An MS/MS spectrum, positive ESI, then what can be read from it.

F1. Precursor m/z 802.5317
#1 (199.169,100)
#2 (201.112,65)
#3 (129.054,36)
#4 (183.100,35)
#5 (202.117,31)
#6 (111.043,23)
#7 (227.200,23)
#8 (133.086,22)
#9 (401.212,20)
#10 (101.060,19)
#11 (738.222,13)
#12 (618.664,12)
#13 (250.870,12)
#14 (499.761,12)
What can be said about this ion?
Small ions: 129.054 C6H9O3+, 111.043 C6H7O2+, 101.060 C5H9O2+. Retention time: 629 s.

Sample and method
Species: Homo sapiens
Mass spectrometer: LTQ Orbitrap Velos
Material: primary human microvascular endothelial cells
Time: 48 h
Extract: MPLEx chloroform phase (lipids)
Method: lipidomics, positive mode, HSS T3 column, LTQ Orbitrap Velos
Treatment: mock infection
Project: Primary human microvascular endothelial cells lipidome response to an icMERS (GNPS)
